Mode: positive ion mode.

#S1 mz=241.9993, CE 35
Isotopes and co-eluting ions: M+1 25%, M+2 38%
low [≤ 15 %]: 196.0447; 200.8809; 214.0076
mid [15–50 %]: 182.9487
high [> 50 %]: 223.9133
Likely inorganic or metal-containing ion. A better scan would help confirm this. Retention 9.4 min.

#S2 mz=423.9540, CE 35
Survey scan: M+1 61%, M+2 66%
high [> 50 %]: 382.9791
Likely inorganic or metal-containing ion. A better scan would help confirm this. Retention 9.4 min.

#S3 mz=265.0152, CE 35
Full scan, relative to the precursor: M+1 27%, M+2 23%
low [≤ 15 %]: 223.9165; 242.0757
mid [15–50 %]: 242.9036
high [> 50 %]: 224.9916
Likely inorganic or metal-containing ion. A better scan would help confirm this. Retention 9.4 min.

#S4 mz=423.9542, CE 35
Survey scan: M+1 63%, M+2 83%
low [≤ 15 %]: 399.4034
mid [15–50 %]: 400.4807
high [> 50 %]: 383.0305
Likely inorganic or metal-containing ion. A better scan would help confirm this. Retention 9.5 min.

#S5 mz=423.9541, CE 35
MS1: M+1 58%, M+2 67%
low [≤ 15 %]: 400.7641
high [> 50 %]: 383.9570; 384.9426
Likely inorganic or metal-containing ion. Retention 9.5 min.

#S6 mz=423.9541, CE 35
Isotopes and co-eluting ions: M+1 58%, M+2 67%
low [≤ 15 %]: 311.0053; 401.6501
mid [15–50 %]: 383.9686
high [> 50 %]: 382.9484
Likely inorganic or metal-containing ion. Retention 9.5 min.

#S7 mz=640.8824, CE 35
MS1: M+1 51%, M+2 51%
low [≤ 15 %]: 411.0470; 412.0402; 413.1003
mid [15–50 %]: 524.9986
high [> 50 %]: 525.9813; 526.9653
Likely inorganic or metal-containing ion. Retention 9.6 min.

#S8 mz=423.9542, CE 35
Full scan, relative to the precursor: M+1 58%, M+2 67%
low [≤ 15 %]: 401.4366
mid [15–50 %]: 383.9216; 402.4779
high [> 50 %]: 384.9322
Likely inorganic or metal-containing ion. Retention 9.6 min.

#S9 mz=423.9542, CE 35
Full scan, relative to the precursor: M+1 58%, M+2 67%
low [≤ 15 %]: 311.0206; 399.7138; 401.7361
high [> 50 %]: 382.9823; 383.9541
Likely inorganic or metal-containing ion. A better scan would help confirm this. Retention 9.6 min.

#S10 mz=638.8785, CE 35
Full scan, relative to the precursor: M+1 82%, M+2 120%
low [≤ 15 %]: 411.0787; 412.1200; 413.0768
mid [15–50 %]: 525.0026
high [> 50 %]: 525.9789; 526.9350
Likely inorganic or metal-containing ion. Retention 9.6 min.

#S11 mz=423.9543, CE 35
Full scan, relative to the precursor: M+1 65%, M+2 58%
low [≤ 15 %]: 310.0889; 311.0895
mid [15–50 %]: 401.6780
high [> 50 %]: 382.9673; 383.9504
Likely inorganic or metal-containing ion. A better scan would help confirm this. Retention 9.7 min.

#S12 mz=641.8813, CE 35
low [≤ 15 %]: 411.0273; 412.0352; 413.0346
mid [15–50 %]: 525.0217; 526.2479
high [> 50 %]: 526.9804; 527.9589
Likely inorganic or metal-containing ion. Retention 9.7 min.

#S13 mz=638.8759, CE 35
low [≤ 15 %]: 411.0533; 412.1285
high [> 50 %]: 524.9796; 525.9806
Likely inorganic or metal-containing ion. Retention 9.8 min.

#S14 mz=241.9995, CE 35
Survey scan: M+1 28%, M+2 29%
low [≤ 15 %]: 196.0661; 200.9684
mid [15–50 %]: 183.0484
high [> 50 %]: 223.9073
Likely inorganic or metal-containing ion. Retention 9.8 min.

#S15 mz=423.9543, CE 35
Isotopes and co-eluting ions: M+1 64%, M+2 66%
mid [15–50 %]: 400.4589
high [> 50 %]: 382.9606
Likely inorganic or metal-containing ion. A better scan would help confirm this. Retention 9.9 min.

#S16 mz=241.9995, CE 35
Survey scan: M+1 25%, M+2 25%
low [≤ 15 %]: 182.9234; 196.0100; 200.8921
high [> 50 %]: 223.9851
Likely inorganic or metal-containing ion. A better scan would help confirm this. Retention 10.0 min.

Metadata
Listed for the study as a whole: Petroselinum crispum, blank sample
Mass spectrometer: LTQ-FT (Thermo Fisher Scientific)
This injection: tissue: root; treatment: cultivation shelf grown, 15N labeled; cultivar: Paramount; organism: Petroselinum crispum
Project: LC-MS analysis of parsley
